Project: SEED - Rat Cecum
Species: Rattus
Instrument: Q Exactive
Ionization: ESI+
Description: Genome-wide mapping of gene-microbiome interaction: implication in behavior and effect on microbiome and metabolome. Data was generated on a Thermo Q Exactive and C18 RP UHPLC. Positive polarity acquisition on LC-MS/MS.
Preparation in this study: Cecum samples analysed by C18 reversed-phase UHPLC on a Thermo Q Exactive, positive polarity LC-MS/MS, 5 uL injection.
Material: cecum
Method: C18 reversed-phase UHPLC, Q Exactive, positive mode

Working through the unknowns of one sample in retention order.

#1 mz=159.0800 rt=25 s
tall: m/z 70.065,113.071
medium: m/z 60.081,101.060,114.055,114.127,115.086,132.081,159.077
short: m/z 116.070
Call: No confident formula. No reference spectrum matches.

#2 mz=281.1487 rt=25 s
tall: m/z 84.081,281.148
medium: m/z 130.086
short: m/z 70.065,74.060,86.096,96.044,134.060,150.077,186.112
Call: Tentative composition C14H21N2O4+. (p = 0.57).
Annotated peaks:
70.065 C4H8N+
74.060 C3H8NO+
84.081 C5H10N+
86.096 C5H12N+
96.044 C5H6NO+
130.086 C6H12NO2+
134.060 C8H8NO+
186.112 C9H16NO3+ (C5H5NO lost)
281.148 C14H21N2O4+ (precursor)

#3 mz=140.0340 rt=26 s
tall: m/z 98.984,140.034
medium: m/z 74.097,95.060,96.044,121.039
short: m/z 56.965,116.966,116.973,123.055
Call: C6H6NO3+; most likely C6H5NO3 as [M+H]+. No structure assigned.

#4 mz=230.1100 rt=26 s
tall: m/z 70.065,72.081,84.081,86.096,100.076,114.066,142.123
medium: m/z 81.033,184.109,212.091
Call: By mass alone: 100.076 C5H10NO+, 72.081 C4H10N+, 70.065 C4H8N+. No confident formula. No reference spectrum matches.

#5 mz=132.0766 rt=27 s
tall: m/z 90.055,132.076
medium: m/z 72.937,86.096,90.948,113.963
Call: Likely Creatine, CN(CC(=O)O)C(=N)N (C4H9N3O2, [M+H]+). Class: Carboxylic acids and derivatives. (p = 0.87).
Annotated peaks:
90.055 C3H8NO2+ (CH2N2 lost)
132.076 C4H10N3O2+ (precursor)
Ranked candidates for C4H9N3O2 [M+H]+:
Creatine, CN(CC(=O)O)C(=N)N 87%
other 13%

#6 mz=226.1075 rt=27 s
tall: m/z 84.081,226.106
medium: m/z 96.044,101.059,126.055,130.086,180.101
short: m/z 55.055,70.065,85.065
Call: C11H16NO4+; most likely C11H15NO4 as [M+H]+. No structure assigned. (p = 0.72).
Annotated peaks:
55.055 C4H7+
70.065 C4H8N+
84.081 C5H10N+
85.065 C5H9O+
96.044 C5H6NO+
101.059 C5H9O2+
126.055 C6H8NO2+
130.086 C6H12NO2+ (C5H4O2 lost)
180.101 C10H14NO2+ (CH2O2 lost)
226.106 C11H16NO4+ (precursor)

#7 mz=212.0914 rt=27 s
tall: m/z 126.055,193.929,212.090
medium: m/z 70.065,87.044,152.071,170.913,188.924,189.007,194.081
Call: C10H14NO4+; most likely C10H13NO4 as [M+H]+. No structure assigned. (p = 0.73).
Annotated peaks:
70.065 C4H8N+
87.044 C4H7O2+
126.055 C6H8NO2+ (C4H6O2 lost)
152.071 C8H10NO2+ (C2H4O2 lost)
194.081 C10H12NO3+ (H2O lost)
212.090 C10H14NO4+ (precursor)

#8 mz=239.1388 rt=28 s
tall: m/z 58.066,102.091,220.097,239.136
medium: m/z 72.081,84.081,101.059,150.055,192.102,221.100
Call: Candidate ion formulas, none certain: C12H19N2O3+ (71% of fragment height). Top candidate: [M+H]+ of C12H18N2O3. Assuming C12H19N2O3+: assigned ions: 192.102 C11H14NO2+, 150.055 C8H8NO2+, 102.091 C5H12NO+, 101.059 C5H9O2+, 84.081 C5H10N+, 72.081 C4H10N+, 58.066 C3H8N+. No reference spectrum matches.

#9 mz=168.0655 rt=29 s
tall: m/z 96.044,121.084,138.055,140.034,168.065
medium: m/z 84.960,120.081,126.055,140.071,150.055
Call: Ion formula C8H10NO3+; adduct and structure open. (p = 0.98).
Annotated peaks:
96.044 C5H6NO+ (C3H4O2 lost)
126.055 C6H8NO2+ (C2H2O lost)
138.055 C7H8NO2+ (CH2O lost)
140.034 C6H6NO3+ (C2H4 lost)
140.071 C7H10NO2+ (CO lost)
150.055 C8H8NO2+ (H2O lost)
168.065 C8H10NO3+ (precursor)

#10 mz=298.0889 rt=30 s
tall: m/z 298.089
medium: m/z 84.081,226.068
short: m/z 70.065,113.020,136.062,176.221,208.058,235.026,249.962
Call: Tentative composition C11H17NNaO7+. (p = 0.73).
Annotated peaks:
70.065 C4H8N+
84.081 C5H10N+
113.020 C3H6NaO3+
208.058 C8H11NNaO4+ (C3H6O3 lost)
226.068 C8H13NNaO5+ (C3H4O2 lost)
298.089 C11H17NNaO7+ (precursor)
Ranked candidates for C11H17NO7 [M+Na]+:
CC(O)=NC1C2OCC(O2)C(O)C1OC(C)C(=O)O 14%
other 86%

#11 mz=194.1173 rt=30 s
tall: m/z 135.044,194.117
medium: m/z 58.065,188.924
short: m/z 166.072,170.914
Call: [M]+ of C11H16NO2; best candidate, uncertain: (4-carboxyphenyl)methyl-trimethylazanium, C[N+](C)(C)Cc1ccc(C(=O)O)cc1. (p = 0.56).
Annotated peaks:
58.065 C3H8N+
135.044 C8H7O2+ (C3H9N lost)
194.117 C11H16NO2+ (precursor)
Ranked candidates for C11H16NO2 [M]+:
(4-carboxyphenyl)methyl-trimethylazanium, C[N+](C)(C)Cc1ccc(C(=O)O)cc1 56%
(3-carboxyphenyl)methyl-trimethylazanium, C[N+](C)(C)Cc1cccc(C(=O)O)c1 6%
other 38%

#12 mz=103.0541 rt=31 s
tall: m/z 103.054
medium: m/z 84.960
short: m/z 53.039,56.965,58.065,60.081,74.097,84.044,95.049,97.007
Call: Ion formula C8H7+; adduct and structure open. This scan alone may not settle the call.

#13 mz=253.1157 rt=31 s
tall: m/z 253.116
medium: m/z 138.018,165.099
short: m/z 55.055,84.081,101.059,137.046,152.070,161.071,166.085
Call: Likely N,N'-Diacetyl-lysine, CC(=O)NCCCCC(NC(C)=O)C(=O)O (C10H18N2O4, [M+Na]+). Class: Carboxylic acids and derivatives. (p = 0.73).
Annotated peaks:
55.055 C4H7+
84.081 C5H10N+
101.059 C5H9O2+
137.046 C7H7NO2+•
138.018 C6H4NO3+
152.070 C8H10NO2+
161.071 C9H9N2O+ (CH9NaO3 lost)
165.099 C7H14N2NaO+ (C3H4O3 lost)
253.116 C10H18N2NaO4+ (precursor)
Ranked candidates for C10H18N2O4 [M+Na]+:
N,N'-Diacetyl-lysine, CC(=O)NCCCCC(NC(C)=O)C(=O)O 73%
other 27%

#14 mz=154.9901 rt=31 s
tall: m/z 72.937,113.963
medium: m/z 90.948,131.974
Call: Reads as inorganic or metal-containing ion. (p = 0.80)

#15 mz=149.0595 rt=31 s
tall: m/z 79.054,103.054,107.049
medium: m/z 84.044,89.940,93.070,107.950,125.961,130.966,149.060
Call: C9H9O2+; most likely C9H8O2 as [M+H]+. No structure assigned. (p = 0.87).
Annotated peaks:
79.054 C6H7+ (C3H2O2 lost)
93.070 C7H9+ (C2O2 lost)
103.054 C8H7+ (CH2O2 lost)
107.049 C7H7O+ (C2H2O lost)
149.060 C9H9O2+ (precursor)
